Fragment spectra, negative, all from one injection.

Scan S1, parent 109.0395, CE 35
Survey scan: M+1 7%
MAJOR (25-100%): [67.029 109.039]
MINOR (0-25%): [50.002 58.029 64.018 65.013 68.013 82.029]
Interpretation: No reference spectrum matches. Formula: undetermined. Losses from the precursor: HCN to 82.029, C2H2O to 67.029. Observed at 0.0 min.

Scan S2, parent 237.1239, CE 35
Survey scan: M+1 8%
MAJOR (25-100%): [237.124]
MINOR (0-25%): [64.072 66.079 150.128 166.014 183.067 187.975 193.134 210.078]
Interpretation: Best ion formula, uncertain: C12H17N2O3-. Observed at 0.1 min.

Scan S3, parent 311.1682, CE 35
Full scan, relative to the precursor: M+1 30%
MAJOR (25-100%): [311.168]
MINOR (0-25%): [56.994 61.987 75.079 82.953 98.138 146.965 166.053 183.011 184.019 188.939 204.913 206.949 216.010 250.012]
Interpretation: Best ion formula, uncertain: C17H27O3S-. Observed at 0.1 min.

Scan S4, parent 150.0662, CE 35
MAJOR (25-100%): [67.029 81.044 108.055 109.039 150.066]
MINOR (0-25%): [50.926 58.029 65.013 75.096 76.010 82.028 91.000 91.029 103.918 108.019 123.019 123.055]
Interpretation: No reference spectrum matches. Formula: undetermined. Losses from the precursor: HCN to 123.055, C2H2O to 108.055. Observed at 0.1 min.

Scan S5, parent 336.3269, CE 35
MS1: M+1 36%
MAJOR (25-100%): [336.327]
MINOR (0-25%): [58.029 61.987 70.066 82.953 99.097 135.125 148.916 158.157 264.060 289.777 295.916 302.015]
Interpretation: Best ion formula, uncertain: C22H42NO-. A better scan would help confirm this. Observed at 0.1 min.

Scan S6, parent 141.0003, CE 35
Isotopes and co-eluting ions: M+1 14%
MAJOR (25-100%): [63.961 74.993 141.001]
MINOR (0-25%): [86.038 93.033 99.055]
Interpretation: Reads as inorganic or metal-containing ion. A better scan would help confirm this. Observed at 0.1 min.

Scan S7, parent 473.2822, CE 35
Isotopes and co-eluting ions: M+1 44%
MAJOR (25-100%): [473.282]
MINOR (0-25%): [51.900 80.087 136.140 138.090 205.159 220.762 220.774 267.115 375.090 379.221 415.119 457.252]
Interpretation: Best ion formula, uncertain: C28H42O4P-. A better scan would help confirm this. Observed at 0.1 min.

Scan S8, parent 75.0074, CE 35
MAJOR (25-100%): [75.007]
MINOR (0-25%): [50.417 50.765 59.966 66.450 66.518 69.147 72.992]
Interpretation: Reads as inorganic or metal-containing ion. A better scan would help confirm this. Observed at 0.2 min.

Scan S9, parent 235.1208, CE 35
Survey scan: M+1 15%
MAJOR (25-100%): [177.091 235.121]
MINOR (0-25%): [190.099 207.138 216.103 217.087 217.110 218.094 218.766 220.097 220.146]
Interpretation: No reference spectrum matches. Formula: undetermined. Losses from the precursor: NH3 to 218.094, H2O to 217.110. Observed at 0.2 min.

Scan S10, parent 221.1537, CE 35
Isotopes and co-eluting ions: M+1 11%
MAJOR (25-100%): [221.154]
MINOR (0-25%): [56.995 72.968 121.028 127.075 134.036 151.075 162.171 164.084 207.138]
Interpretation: Best ion formula, uncertain: C14H21O2-. A better scan would help confirm this. Observed at 0.3 min.

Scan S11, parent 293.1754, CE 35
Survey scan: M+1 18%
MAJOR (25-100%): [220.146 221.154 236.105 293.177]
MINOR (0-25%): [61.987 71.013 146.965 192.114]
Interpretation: The ion is C17H25O4-. A better scan would help confirm this. Observed at 0.3 min.

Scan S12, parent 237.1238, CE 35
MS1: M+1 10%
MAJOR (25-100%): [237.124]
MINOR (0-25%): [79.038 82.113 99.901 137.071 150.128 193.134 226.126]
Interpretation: Best ion formula, uncertain: C12H17N2O3-. A better scan would help confirm this. Observed at 0.4 min.

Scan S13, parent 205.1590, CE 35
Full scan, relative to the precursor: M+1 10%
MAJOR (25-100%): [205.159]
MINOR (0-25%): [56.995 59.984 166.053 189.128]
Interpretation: Best ion formula, uncertain: C14H21O-. Possibly formed in the source. Observed at 0.5 min.

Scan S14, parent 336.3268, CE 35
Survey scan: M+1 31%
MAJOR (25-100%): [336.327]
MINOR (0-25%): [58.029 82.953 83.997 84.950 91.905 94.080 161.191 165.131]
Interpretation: Best ion formula, uncertain: C22H42NO-. A better scan would help confirm this. Observed at 0.5 min.

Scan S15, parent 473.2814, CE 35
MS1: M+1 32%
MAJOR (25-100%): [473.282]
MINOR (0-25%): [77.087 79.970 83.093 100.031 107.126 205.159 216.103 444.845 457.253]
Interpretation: Best ion formula, uncertain: C28H42O4P-. A better scan would help confirm this. Observed at 0.5 min.

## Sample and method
MS platform: Q Exactive
Method: HILIC negative mode DDA
Run type: pooled QC
This injection: material: Marine particulate matter; chromatography: HILIC; SeQuant ZIC- pHILIC (150 x 2.1mm,5um)
Study: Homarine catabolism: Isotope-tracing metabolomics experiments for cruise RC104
